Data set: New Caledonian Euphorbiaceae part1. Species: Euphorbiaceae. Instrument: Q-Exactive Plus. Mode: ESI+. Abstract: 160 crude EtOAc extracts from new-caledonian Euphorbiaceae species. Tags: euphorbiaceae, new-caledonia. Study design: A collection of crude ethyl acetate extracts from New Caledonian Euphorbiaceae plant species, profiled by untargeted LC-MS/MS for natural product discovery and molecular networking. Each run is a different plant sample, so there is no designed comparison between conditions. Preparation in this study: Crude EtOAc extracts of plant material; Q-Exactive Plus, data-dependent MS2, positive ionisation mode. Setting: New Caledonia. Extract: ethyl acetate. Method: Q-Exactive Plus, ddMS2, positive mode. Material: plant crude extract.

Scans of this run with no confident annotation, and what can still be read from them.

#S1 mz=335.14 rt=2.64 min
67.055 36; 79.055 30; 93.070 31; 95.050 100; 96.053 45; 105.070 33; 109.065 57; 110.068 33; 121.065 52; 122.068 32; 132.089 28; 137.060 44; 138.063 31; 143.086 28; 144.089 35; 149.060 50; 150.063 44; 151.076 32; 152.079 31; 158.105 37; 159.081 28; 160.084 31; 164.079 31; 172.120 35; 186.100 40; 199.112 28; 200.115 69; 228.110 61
Best ion formula, uncertain: C18H21O6+. What was isolated is the M+2 isotope of that ion.

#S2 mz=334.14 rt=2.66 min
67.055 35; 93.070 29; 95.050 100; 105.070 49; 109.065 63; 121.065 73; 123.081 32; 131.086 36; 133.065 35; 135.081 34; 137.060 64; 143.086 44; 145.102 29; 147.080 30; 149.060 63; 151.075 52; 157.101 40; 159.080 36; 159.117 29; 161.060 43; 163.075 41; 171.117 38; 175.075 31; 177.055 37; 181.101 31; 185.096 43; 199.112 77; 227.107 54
By mass alone: 171.117 C13H15+, 157.101 C12H13+, 143.086 C11H11+, 135.081 C9H11O+, 131.086 C10H11+, 123.081 C8H11O+, 121.065 C8H9O+, 109.065 C7H9O+, 105.070 C8H9+, 95.050 C6H7O+, 93.070 C7H9+, 67.055 C5H7+.

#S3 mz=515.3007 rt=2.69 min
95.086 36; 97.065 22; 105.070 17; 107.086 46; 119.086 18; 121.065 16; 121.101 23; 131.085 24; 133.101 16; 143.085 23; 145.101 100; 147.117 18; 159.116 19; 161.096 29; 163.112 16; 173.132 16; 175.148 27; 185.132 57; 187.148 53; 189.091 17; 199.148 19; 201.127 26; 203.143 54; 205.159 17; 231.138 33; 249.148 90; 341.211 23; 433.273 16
By mass alone: 173.132 C13H17+, 163.112 C11H15O+, 147.117 C11H15+, 143.085 C11H11+, 131.085 C10H11+, 121.065 C8H9O+, 119.086 C9H11+, 107.086 C8H11+, 105.070 C8H9+, 97.065 C6H9O+, 95.086 C7H11+.

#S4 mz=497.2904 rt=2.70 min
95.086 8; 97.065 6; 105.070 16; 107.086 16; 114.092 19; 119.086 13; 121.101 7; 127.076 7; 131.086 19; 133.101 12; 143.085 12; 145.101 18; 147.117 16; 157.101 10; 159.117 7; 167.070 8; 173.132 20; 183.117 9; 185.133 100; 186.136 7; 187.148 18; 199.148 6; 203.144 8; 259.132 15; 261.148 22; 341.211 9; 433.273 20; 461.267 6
By mass alone: 173.132 C13H17+, 157.101 C12H13+, 147.117 C11H15+, 143.085 C11H11+, 131.086 C10H11+, 127.076 C7H11O2+, 119.086 C9H11+, 114.092 C6H12NO+, 107.086 C8H11+, 105.070 C8H9+, 97.065 C6H9O+, 95.086 C7H11+.

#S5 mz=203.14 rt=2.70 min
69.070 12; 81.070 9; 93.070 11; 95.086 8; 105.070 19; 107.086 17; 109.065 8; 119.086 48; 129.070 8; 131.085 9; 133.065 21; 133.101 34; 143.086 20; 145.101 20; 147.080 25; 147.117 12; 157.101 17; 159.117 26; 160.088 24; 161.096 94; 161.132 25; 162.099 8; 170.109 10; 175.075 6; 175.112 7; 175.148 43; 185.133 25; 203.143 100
By mass alone: 161.132 C12H17+, 157.101 C12H13+, 147.117 C11H15+, 143.086 C11H11+, 131.085 C10H11+, 129.070 C10H9+, 109.065 C7H9O+, 107.086 C8H11+, 95.086 C7H11+, 93.070 C7H9+, 81.070 C6H9+, 69.070 C5H9+.

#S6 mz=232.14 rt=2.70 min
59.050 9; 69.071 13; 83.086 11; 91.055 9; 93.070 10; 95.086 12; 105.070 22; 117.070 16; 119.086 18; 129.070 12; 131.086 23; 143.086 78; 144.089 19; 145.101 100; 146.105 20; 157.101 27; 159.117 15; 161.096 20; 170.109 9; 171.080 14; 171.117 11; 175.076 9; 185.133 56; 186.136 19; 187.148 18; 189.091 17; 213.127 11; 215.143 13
No confident match or formula.

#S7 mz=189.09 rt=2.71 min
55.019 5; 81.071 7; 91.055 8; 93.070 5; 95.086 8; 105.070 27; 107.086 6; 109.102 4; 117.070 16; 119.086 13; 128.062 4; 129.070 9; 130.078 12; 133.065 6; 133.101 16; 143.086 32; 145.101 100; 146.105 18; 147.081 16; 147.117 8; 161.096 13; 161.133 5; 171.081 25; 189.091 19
By mass alone: 143.086 C11H11+, 129.070 C10H9+, 119.086 C9H11+, 117.070 C9H9+, 107.086 C8H11+, 105.070 C8H9+, 95.086 C7H11+, 93.070 C7H9+, 91.055 C7H7+.

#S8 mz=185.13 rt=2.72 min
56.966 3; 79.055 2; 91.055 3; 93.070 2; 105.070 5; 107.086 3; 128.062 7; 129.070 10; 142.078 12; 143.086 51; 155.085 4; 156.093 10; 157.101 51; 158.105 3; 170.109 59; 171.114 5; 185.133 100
By mass alone: 105.070 C8H9+.

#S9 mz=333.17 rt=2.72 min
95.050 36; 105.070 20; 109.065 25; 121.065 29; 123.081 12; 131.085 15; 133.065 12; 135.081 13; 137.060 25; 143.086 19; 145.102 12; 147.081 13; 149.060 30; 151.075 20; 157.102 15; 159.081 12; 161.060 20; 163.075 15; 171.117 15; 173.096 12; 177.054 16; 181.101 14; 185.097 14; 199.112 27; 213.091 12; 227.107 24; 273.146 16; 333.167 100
By mass alone: 171.117 C13H15+, 157.102 C12H13+, 143.086 C11H11+, 135.081 C9H11O+, 131.085 C10H11+, 123.081 C8H11O+, 121.065 C8H9O+, 109.065 C7H9O+, 105.070 C8H9+, 95.050 C6H7O+.

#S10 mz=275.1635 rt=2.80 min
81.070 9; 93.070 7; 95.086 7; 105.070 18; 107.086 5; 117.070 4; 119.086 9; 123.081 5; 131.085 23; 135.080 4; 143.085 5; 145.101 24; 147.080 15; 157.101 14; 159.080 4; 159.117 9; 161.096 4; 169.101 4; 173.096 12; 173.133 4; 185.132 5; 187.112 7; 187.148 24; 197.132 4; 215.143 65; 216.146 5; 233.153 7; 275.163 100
By mass alone: 173.133 C13H17+, 169.101 C13H13+, 157.101 C12H13+, 143.085 C11H11+, 135.080 C9H11O+, 131.085 C10H11+, 123.081 C8H11O+, 119.086 C9H11+, 117.070 C9H9+, 107.086 C8H11+, 105.070 C8H9+, 95.086 C7H11+, 93.070 C7H9+, 81.070 C6H9+.

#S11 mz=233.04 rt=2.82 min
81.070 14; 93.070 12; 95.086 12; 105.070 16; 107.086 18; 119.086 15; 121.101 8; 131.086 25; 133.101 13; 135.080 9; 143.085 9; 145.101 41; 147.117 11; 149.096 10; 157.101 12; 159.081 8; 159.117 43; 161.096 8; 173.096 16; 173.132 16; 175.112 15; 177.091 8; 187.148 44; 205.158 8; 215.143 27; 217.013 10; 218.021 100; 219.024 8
No confident match or formula.

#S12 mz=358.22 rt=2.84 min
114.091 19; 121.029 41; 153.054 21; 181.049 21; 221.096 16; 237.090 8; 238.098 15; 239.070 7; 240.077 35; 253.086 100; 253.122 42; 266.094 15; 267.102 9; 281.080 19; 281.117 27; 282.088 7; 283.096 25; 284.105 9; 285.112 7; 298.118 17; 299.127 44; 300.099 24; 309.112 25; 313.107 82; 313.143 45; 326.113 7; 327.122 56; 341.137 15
By mass alone: 114.091 C6H12NO+.

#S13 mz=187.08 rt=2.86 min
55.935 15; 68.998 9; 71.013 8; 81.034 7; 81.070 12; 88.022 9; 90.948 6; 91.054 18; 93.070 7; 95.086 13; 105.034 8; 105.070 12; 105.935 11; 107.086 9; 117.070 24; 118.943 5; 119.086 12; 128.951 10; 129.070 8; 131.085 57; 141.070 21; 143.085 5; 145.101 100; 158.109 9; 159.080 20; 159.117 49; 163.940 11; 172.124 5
By mass alone: 107.086 C8H11+, 95.086 C7H11+, 93.070 C7H9+, 81.070 C6H9+, 81.034 C5H5O+, 71.013 C3H3O2+.

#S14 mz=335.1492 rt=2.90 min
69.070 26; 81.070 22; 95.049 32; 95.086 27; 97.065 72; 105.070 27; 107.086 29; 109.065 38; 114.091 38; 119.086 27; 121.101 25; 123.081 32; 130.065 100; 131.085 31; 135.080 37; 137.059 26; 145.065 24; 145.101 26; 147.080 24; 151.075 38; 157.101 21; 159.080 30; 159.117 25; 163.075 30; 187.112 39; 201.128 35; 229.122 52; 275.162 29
By mass alone: 157.101 C12H13+, 135.080 C9H11O+, 131.085 C10H11+, 130.065 C9H8N+, 123.081 C8H11O+, 119.086 C9H11+, 114.091 C6H12NO+, 109.065 C7H9O+, 107.086 C8H11+, 105.070 C8H9+, 97.065 C6H9O+, 95.086 C7H11+, 95.049 C6H7O+, 81.070 C6H9+, 69.070 C5H9+. Often a marker: 130.065 (indole methylene); isomers are possible.

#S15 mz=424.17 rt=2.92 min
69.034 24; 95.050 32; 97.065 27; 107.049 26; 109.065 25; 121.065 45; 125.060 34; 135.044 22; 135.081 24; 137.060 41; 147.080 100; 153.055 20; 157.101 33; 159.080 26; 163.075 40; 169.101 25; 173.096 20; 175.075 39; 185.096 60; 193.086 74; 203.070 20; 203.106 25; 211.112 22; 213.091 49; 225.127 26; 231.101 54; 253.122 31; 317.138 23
Best ion formula, uncertain: C21H27O9+. What was isolated is the M+1 isotope of that ion.
